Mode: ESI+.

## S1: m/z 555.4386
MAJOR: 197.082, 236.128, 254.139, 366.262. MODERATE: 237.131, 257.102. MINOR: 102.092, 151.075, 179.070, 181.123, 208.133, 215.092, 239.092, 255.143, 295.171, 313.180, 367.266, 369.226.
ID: Ion formula probably C36H59O4+. A better scan would help confirm this. Much of the strong signal is not assigned to this ion. Retention time: 749 s.

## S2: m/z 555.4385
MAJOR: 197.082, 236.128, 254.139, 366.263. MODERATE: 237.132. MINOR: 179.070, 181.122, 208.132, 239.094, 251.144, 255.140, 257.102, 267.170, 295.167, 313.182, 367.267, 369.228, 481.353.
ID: Ion formula probably C36H59O4+. A better scan would help confirm this. Much of the strong signal is not assigned to this ion. Retention time: 751 s.

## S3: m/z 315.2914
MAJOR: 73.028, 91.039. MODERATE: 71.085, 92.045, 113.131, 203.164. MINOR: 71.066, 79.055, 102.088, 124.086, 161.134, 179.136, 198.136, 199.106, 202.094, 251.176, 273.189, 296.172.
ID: C19H39O3+; most likely C19H38O3 as [M+H]+. No structure assigned. A better scan would help confirm this. Estimated probability 0.83. Retention time: 751 s.

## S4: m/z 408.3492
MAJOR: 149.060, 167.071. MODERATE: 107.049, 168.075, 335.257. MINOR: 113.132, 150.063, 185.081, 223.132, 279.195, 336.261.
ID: [M+NH4]+ of C25H42O3; probably Octyl-3,5-di-tert-butyl-4-hydroxyhydrocinnamate, CCCCCCCCOC(=O)CCc1cc(C(C)(C)C)c(O)c(C(C)(C)C)c1 or a near isomer. Estimated probability 0.80. Retention time: 751 s.
Chance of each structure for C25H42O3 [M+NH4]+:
Octyl-3,5-di-tert-butyl-4-hydroxyhydrocinnamate, CCCCCCCCOC(=O)CCc1cc(C(C)(C)C)c(O)c(C(C)(C)C)c1 (0.31)
2-ethylhexyl 3-(3,5-ditert-butyl-4-hydroxyphenyl)propanoate, CCCCC(CC)COC(=O)CCc1cc(C(C)(C)C)c(O)c(C(C)(C)C)c1 (0.09)
CC(C)CCCCCOC(=O)CCc1cc(C(C)(C)C)c(O)c(C(C)(C)C)c1 (0.03)
not listed (0.57)

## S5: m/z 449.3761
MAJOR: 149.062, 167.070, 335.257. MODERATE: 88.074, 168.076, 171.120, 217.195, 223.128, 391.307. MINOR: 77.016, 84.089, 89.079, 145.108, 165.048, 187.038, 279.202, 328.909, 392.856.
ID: Ion formula probably C27H49N2O3+. This ion alone may not settle the call. Estimated probability 0.79. Retention time: 754 s.

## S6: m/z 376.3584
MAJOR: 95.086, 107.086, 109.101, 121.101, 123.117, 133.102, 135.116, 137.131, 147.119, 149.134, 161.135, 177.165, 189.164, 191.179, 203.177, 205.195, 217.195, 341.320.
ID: C25H46NO+; most likely C25H42O as [M+NH4]+. No structure assigned. Estimated probability 0.87. Retention time: 755 s.

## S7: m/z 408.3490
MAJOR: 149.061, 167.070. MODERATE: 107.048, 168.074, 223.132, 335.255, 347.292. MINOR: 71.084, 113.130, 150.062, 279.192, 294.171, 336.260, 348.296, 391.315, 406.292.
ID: [M+NH4]+ of C25H42O3; probably Octyl-3,5-di-tert-butyl-4-hydroxyhydrocinnamate, CCCCCCCCOC(=O)CCc1cc(C(C)(C)C)c(O)c(C(C)(C)C)c1 or a near isomer. A better scan would help confirm this. Estimated probability 0.70. Retention time: 758 s.
Chance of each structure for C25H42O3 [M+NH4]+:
Octyl-3,5-di-tert-butyl-4-hydroxyhydrocinnamate, CCCCCCCCOC(=O)CCc1cc(C(C)(C)C)c(O)c(C(C)(C)C)c1 (0.34)
2-ethylhexyl 3-(3,5-ditert-butyl-4-hydroxyphenyl)propanoate, CCCCC(CC)COC(=O)CCc1cc(C(C)(C)C)c(O)c(C(C)(C)C)c1 (0.08)
CC(C)CCCCCOC(=O)CCc1cc(C(C)(C)C)c(O)c(C(C)(C)C)c1 (0.03)
not listed (0.55)

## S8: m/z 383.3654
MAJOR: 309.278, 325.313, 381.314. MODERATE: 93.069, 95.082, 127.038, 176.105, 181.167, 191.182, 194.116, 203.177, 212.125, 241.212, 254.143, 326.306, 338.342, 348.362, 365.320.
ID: Ion formula probably C23H47N2O2+. This ion alone may not settle the call. Much of the strong signal is not assigned to this ion. Retention time: 759 s.

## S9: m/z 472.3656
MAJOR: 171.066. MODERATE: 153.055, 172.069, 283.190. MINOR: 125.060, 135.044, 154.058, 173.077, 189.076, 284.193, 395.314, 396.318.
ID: Ion formula probably C26H50NO6+. Estimated probability 0.69. Retention time: 763 s.

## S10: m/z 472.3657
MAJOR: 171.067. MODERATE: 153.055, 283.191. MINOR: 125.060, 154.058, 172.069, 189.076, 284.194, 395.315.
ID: Ion formula probably C26H50NO6+. Estimated probability 0.69. Retention time: 765 s.

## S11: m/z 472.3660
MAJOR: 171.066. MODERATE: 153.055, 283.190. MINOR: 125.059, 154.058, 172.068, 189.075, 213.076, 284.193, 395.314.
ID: Ion formula probably C26H50NO6+. Estimated probability 0.69. Retention time: 768 s.

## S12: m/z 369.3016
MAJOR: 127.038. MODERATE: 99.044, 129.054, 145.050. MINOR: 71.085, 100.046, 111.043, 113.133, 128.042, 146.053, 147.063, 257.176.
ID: Ion formula probably C22H41O4+. A better scan would help confirm this. Estimated probability 0.71. Retention time: 769 s.

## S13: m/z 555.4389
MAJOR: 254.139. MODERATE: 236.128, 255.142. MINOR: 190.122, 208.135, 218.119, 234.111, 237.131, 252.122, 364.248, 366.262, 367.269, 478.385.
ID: Ion formula probably C31H59N2O6+. Estimated probability 0.51. Retention time: 771 s.

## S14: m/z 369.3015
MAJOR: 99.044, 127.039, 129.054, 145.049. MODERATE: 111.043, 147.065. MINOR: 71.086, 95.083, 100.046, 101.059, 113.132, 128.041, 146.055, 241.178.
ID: Ion formula probably C22H41O4+. A better scan would help confirm this. Estimated probability 0.77. Retention time: 772 s.

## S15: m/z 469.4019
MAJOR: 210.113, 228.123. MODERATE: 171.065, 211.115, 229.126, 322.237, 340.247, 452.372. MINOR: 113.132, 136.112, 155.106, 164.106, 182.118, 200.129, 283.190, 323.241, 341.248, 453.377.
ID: C27H53N2O4+; most likely C27H49NO4 as [M+NH4]+. No structure assigned. Estimated probability 0.75. Retention time: 777 s.

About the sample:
Source: Euphorbia weberbaueri
MS platform: Maxis II q-TOF
Preparation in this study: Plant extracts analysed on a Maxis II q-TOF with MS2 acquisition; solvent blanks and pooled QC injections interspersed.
Title: Various plant parts
